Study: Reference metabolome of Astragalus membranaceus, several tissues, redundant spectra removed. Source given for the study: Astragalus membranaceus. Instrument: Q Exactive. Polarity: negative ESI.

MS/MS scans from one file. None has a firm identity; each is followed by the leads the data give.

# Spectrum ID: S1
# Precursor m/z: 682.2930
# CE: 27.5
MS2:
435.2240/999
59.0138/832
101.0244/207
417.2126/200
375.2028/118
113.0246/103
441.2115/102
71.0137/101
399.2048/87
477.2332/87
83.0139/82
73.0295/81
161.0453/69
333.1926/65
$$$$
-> Small ions: 113.0246 C5H5O3-, 101.0244 C4H5O3-, 83.0139 C4H3O2-, 73.0295 C3H5O2-, 71.0137 C3H3O2-, 59.0138 C2H3O2-. Formula: undetermined. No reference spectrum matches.

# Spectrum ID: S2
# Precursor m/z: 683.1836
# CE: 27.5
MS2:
299.0563/999 "C16H11O6-"
461.1097/548 "C22H21O11-"
298.0484/261 "C16H10O6-•"
271.0613/145 "C15H11O5-"
165.0192/124 "C8H5O4-"
284.0335/79
283.0250/59
$$$$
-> Likely Complanatuside, COc1cc(O)c2c(=O)c(OC3OC(CO)C(O)C(O)C3O)c(-c3ccc(OC4OC(CO)C(O)C(O)C4O)cc3)oc2c1 or a close isomer (C28H32O16, [M+CH3COO]-). Class: Flavonoids.
Ranked candidates for C28H32O16 [M+CH3COO]-: 83% Complanatuside, COc1cc(O)c2c(=O)c(OC3OC(CO)C(O)C(O)C3O)c(-c3ccc(OC4OC(CO)C(O)C(O)C4O)cc3)oc2c1; 17% something else

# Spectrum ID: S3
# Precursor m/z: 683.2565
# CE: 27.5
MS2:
134.0373/999 "C8H6O2-•"
193.0506/994 "C10H9O4-"
639.2664/306 "C31H43O14- loss of CO2"
149.0607/140 "C9H9O2-"
175.0399/126 "C10H7O3-"
160.0164/77
59.0138/69 "C2H3O2-"
117.0346/52 "C8H5O-"
$$$$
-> C32H43O16-; most likely C32H44O16 as [M-H]-. No structure assigned.

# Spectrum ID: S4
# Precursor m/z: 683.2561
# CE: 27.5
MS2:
329.1396/999 "C19H21O5-"
359.1501/310 "C20H23O6-"
521.2030/254 "C26H33O11-"
175.0764/216 "C11H11O2-"
178.0636/99
160.0528/67
192.0791/67
161.0242/63 "C9H5O3-"
193.0503/55 "C10H9O4-"
197.0461/54 "C9H9O5-"
177.0559/48 "C10H9O3-"
193.0867/47 "C11H13O3-"
164.0479/41
$$$$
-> [M-H]- of C32H44O16; a weak lead is Clemastanin B, COc1cc(CC2COC(c3ccc(OC4OC(CO)C(O)C(O)C4O)c(OC)c3)C2CO)ccc1OC1OC(CO)C(O)C(O)C1O or something close to it. Class: Lignan glycosides.
Ranked candidates for C32H44O16 [M-H]-: 65% Clemastanin B, COc1cc(CC2COC(c3ccc(OC4OC(CO)C(O)C(O)C4O)c(OC)c3)C2CO)ccc1OC1OC(CO)C(O)C(O)C1O; 6% COc1cc(CC2COCC2C(O)c2ccc(OC3OC(CO)C(O)C(O)C3O)c(OC)c2)ccc1OC1OC(CO)C(O)C(O)C1O; 29% something else

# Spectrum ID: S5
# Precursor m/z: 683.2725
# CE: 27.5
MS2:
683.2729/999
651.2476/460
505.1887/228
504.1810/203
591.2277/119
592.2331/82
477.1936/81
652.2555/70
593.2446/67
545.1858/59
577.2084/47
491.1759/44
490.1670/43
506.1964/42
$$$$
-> Mass differences fit CH4O to 651.2476. Ranked ion formulas (unconfirmed): C37H39N4O9-, score 0.11. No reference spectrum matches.

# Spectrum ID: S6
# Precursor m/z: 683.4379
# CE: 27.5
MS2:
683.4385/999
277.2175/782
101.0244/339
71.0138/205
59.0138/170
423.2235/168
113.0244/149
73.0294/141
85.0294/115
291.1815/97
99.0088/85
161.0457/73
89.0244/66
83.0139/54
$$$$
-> Ranked ion formulas (unconfirmed): C37H63O11-, score 0.88. Assuming C37H63O11-: assigned ions: 423.2235 C19H35O10-, 291.1815 C14H27O6-, 277.2175 C18H29O2-, 161.0457 C6H9O5-, 113.0244 C5H5O3-, 101.0244 C4H5O3-, 99.0088 C4H3O3-, 89.0244 C3H5O3-, 85.0294 C4H5O2-, 83.0139 C4H3O2-, 73.0294 C3H5O2-, 71.0138 C3H3O2-, 59.0138 C2H3O2-. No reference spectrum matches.

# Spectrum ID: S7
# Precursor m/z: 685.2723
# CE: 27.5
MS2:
193.0507/999 "C10H9O4-"
685.2723/594 "C32H45O16- (precursor)"
134.0374/439 "C8H6O2-•"
149.0608/152 "C9H9O2-"
175.0402/84 "C10H7O3-"
178.0269/48
$$$$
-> Ion formula probably C32H45O16-.

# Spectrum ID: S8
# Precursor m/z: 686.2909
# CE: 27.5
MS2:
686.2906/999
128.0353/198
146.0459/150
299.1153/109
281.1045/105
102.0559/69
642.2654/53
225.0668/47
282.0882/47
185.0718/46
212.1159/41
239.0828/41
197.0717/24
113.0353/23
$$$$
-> Small ions: 128.0353 C5H6NO3-, 113.0353 C4H5N2O2-, 102.0559 C4H8NO2-. Formula: undetermined. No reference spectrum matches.

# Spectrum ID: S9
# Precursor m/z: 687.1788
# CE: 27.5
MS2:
387.0938/999 "C16H19O11-"
137.0244/984 "C7H5O3-"
249.0618/269 "C9H13O8-"
139.0402/266 "C7H7O3-"
267.0724/230 "C9H15O9-"
113.0245/185 "C5H5O3-"
93.0344/155 "C6H5O-"
299.0781/102 "C13H15O8-"
124.0168/101 "C6H4O3-•"
85.0296/84 "C4H5O2-"
59.0139/80 "C2H3O2-"
75.0086/80 "C2H3O3-"
211.0612/73 "C10H11O5-"
343.1047/56 "C15H19O9-"
$$$$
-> Ion formula probably C29H35O19-.

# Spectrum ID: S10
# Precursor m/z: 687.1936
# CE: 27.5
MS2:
687.1927/999 "C33H35O16- (precursor)"
153.0194/773 "C7H5O4-"
109.0295/482 "C6H5O2-"
152.0115/282 "C7H4O4-•"
165.0556/115 "C9H9O3-"
175.0395/95 "C10H7O3-"
108.0214/75
167.0349/61 "C8H7O4-"
193.0502/61 "C10H9O4-"
315.0729/59 "C13H15O9-"
$$$$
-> C33H35O16-; most likely C33H36O16 as [M-H]-. No structure assigned.

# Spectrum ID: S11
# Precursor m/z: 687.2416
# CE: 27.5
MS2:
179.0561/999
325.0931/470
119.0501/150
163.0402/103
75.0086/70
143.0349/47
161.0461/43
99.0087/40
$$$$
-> Small ions: 75.0086 C2H3O3-. Ranked ion formulas (unconfirmed): C33H39N2O14-, score 0.12. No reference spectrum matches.

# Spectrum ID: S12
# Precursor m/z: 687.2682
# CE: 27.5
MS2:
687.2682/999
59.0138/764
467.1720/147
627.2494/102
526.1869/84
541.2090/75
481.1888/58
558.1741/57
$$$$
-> Mass differences fit C2H4O2 to 627.2494. Small ions: 59.0138 C2H3O2-. Formula: undetermined. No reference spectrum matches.

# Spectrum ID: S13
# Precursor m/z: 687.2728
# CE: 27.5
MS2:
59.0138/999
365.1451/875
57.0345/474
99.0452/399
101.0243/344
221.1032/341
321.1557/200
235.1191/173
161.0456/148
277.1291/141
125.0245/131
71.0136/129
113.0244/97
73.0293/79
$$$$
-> Ranked ion formulas (unconfirmed): C28H47O19-, score 0.68; C29H43N4O15-, score 0.09. Assuming C28H47O19-: peaks explained: 365.1451 C15H25O10-, 321.1557 C14H25O8-, 277.1291 C12H21O7-, 235.1191 C10H19O6-, 221.1032 C9H17O6-, 161.0456 C6H9O5-, 125.0245 C6H5O3-, 113.0244 C5H5O3-, 101.0243 C4H5O3-, 99.0452 C5H7O2-, 73.0293 C3H5O2-, 71.0136 C3H3O2-, 59.0138 C2H3O2-, 57.0345 C3H5O-. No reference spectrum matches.

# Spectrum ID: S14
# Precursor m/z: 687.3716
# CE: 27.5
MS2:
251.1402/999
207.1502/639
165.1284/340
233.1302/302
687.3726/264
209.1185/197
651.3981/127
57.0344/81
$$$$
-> Small ions: 165.1284 C11H17O-, 57.0344 C3H5O-. Formula: undetermined. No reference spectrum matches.

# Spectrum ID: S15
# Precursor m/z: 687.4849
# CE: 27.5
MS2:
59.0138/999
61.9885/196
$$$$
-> Small ions: 59.0138 C2H3O2-. Ranked ion formulas (unconfirmed): C33H73N2O8P2-, score 0.40. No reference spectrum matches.

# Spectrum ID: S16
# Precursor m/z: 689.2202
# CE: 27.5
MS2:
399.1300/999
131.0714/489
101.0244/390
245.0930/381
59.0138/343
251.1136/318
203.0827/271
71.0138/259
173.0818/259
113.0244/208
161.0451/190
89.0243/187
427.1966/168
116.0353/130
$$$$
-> Ranked ion formulas (unconfirmed): C32H37N2O15-, score 0.55. If right, neutral C32H38N2O15, [M-H]-. Assuming C32H37N2O15-: assigned ions: 427.1966 C21H31O9-, 399.1300 C18H23O10-, 251.1136 C10H19O7-, 245.0930 C13H13N2O3-, 203.0827 C11H11N2O2-, 173.0818 C8H13O4-, 161.0451 C6H9O5-, 131.0714 C6H11O3-, 116.0353 C4H6NO3-, 113.0244 C5H5O3-, 101.0244 C4H5O3-, 89.0243 C3H5O3-, 71.0138 C3H3O2-, 59.0138 C2H3O2-. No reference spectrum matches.

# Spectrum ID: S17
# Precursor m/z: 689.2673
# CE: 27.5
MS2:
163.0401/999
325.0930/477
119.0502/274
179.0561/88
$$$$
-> Ranked ion formulas (unconfirmed): C31H45O17-, score 0.75. Assuming C31H45O17-: assigned ions: 325.0930 C15H17O8-, 179.0561 C6H11O6-, 163.0401 C9H7O3-, 119.0502 C8H7O-. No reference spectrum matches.

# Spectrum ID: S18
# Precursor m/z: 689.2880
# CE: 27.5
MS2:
59.0138/999 "C2H3O2-"
277.1298/304 "C12H21O7-"
235.1177/229
367.1611/145 "C15H27O10-"
101.0243/93 "C4H5O3-"
161.0457/71 "C6H9O5-"
71.0139/60 "C3H3O2-"
$$$$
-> Ion formula probably C28H49O19-.

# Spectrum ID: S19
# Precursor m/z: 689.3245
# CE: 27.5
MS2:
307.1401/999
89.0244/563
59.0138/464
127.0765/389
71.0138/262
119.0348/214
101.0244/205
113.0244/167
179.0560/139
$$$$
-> Ranked ion formulas (unconfirmed): C29H53O18-, score 0.52; C40H50O8P-, score 0.37; C30H49N4O14-, score 0.11. Assuming C29H53O18-: main product ions: 307.1401 C13H23O8-, 179.0560 C6H11O6-, 127.0765 C7H11O2-, 119.0348 C4H7O4-, 113.0244 C5H5O3-, 101.0244 C4H5O3-, 89.0244 C3H5O3-, 71.0138 C3H3O2-, 59.0138 C2H3O2-. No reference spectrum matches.

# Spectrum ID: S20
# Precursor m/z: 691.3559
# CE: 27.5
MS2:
293.2126/999 "C18H29O3-"
397.1356/413 "C15H25O12-"
691.3549/339 "C33H55O15- (precursor)"
59.0139/195 "C2H3O2-"
415.1453/173 "C15H27O13-"
71.0137/136 "C3H3O2-"
89.0242/123 "C3H5O3-"
113.0972/118 "C7H13O-"
101.0243/117 "C4H5O3-"
113.0244/59 "C5H5O3-"
125.0244/53 "C6H5O3-"
$$$$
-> Ion formula probably C33H55O15-.

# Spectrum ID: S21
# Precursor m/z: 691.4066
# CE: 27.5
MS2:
691.4070/999 "C38H59O11- (precursor)"
59.0138/990 "C2H3O2-"
89.0244/691 "C3H5O3-"
71.0138/485 "C3H3O2-"
101.0244/315 "C4H5O3-"
119.0350/265 "C4H7O4-"
113.0244/230 "C5H5O3-"
179.0562/212 "C6H11O6-"
85.0294/80 "C4H5O2-"
161.0455/54 "C6H9O5-"
95.0138/41 "C5H3O2-"
$$$$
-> C38H59O11-; most likely C38H60O11 as [M-H]-. No structure assigned.

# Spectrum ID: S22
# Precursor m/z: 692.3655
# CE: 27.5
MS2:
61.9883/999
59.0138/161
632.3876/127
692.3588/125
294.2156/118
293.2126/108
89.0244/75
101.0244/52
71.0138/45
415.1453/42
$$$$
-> Small ions: 101.0244 C4H5O3-, 89.0244 C3H5O3-, 59.0138 C2H3O2-. Formula: undetermined. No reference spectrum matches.

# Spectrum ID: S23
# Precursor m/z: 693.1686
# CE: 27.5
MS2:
283.0614/999 "C16H11O5-"
487.1251/534 "C24H23O11-"
282.0537/430 "C16H10O5-•"
255.0665/258 "C15H11O4-"
268.0381/148 "C15H8O5-•"
267.0300/137
193.0504/94 "C10H9O4-"
59.0138/79 "C2H3O2-"
531.1523/72 "C26H27O12-"
113.0245/65 "C5H5O3-"
240.0437/65
227.0711/64 "C14H11O3-"
175.0397/55 "C10H7O3-"
85.0293/51 "C4H5O2-"
$$$$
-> Ion formula probably C31H33O18-.

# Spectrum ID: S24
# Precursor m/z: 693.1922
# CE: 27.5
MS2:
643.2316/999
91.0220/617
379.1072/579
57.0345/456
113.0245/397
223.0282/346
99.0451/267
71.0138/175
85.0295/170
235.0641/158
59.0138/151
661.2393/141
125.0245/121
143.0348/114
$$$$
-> Small ions: 125.0245 C6H5O3-, 113.0245 C5H5O3-, 99.0451 C5H7O2-, 85.0295 C4H5O2-, 71.0138 C3H3O2-, 59.0138 C2H3O2-, 57.0345 C3H5O-. Possible markers: 113.0245 (hexuronic acid or hexose fragment). Formula: undetermined. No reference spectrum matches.

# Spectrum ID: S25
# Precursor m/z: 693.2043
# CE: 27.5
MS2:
193.0507/999 "C10H9O4-"
531.1513/691 "C26H27O12-"
175.0401/466 "C10H7O3-"
178.0273/278 "C9H6O4-•"
134.0374/197 "C8H6O2-•"
149.0608/186 "C9H9O2-"
693.2057/141 "C32H37O17- (precursor)"
337.0941/91 "C16H17O8-"
160.0161/87
245.0933/78
131.0710/63 "C6H11O3-"
203.0828/51
191.0718/48 "C11H11O3-"
317.0350/40
$$$$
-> Likely helonioside A, COc1cc(C=CC(=O)OCC2OC(CO)(OC3OC(CO)C(O)C(O)C3O)C(OC(=O)C=Cc3ccc(O)c(OC)c3)C2O)ccc1O or a close isomer (C32H38O17, [M-H]-).

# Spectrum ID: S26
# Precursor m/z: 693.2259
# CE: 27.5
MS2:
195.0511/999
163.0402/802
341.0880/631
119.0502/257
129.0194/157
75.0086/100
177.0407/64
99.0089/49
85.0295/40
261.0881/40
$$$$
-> Ranked ion formulas (unconfirmed): C29H41O19-, score 0.80. Assuming C29H41O19-: peaks explained: 341.0880 C15H17O9-, 195.0511 C6H11O7-, 177.0407 C6H9O6-, 163.0402 C9H7O3-, 129.0194 C5H5O4-, 119.0502 C8H7O-, 99.0089 C4H3O3-, 85.0295 C4H5O2-, 75.0086 C2H3O3-. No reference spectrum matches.

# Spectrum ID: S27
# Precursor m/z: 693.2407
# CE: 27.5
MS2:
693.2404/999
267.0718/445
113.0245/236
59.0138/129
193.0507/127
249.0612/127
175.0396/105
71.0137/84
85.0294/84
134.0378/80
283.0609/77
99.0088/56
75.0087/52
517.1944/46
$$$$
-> Small ions: 113.0245 C5H5O3-, 99.0088 C4H3O3-, 85.0294 C4H5O2-, 75.0087 C2H3O3-, 71.0137 C3H3O2-, 59.0138 C2H3O2-. Possible markers: 113.0245 (hexuronic acid or hexose fragment). Ranked ion formulas (unconfirmed): C34H37N4O12-, score 0.11. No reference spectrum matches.

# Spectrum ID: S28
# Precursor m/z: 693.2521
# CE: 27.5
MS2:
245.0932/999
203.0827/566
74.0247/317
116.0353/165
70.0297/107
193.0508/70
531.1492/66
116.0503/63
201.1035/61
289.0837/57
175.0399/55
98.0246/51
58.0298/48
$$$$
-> Small ions: 116.0503 C8H6N-, 116.0353 C4H6NO3-, 98.0246 C4H4NO2-, 74.0247 C2H4NO2-, 70.0297 C3H4NO-. Possible markers: 74.0247 (glycinate). Ranked ion formulas (unconfirmed): C32H41N2O15-, score 0.19. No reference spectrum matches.

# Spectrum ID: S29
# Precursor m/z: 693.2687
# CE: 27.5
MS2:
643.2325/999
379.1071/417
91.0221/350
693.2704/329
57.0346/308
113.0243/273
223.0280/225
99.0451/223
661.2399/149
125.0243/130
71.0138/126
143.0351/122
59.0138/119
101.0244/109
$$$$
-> Small ions: 143.0351 C6H7O4-, 125.0243 C6H5O3-, 113.0243 C5H5O3-, 101.0244 C4H5O3-, 99.0451 C5H7O2-, 71.0138 C3H3O2-, 59.0138 C2H3O2-, 57.0346 C3H5O-. Possible markers: 113.0243 (hexuronic acid or hexose fragment). Formula: undetermined. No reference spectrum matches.
